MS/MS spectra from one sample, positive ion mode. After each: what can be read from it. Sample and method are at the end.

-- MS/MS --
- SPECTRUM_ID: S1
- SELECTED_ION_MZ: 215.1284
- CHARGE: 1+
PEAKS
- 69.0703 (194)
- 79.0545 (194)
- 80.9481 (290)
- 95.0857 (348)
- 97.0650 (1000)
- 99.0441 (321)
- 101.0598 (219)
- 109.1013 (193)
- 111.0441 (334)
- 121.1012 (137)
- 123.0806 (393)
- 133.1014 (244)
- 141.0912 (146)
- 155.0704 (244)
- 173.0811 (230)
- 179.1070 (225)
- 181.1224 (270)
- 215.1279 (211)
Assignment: Tentative composition C11H19O4+. Observed at 181 s.
Peaks: 215.1279 C11H19O4+ (precursor); 179.1070 C11H15O2+ loss of 2 H2O; 173.0811 C8H13O4+ loss of C3H6; 155.0704 C8H11O3+ loss of C3H8O; 141.0912 C8H13O2+ loss of C3H6O2; 133.1014 C10H13+ loss of CH6O4; 123.0806 C8H11O+ loss of C3H8O3; 121.1012 C9H13+ loss of C2H6O4; 111.0441 C6H7O2+; 109.1013 C8H13+; 101.0598 C5H9O2+; 99.0441 C5H7O2+; 97.0650 C6H9O+; 95.0857 C7H11+; 79.0545 C6H7+; 69.0703 C5H9+

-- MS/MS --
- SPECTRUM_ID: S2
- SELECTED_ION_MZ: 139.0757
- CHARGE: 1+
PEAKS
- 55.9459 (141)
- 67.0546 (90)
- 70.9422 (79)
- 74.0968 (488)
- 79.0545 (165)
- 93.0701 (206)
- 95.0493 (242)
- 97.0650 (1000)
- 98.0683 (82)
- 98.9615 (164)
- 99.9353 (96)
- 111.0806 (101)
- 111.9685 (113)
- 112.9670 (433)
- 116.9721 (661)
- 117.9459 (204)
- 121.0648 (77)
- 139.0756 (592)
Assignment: Composition C8H11O2+; not identified further. Observed at 181 s.

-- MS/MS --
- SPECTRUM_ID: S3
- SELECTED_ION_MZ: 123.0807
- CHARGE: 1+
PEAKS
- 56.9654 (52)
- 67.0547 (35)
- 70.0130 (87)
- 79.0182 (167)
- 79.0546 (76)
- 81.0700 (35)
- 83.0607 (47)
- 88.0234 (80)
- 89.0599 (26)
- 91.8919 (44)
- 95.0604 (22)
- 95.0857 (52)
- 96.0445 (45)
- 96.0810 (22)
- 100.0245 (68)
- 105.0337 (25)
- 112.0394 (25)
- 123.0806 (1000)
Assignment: Ion C8H11O+, likely [M+H]+ of C8H10O; structure open. Observed at 181 s.

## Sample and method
Organism or sample type: Mus musculus
MS platform: Q Exactive
Method: C18 positive mode DDA Q Exactive
Material: serum
Data set: Maternal Infant Mouse Antibiotics
Tags: antibiotics, milk
Repository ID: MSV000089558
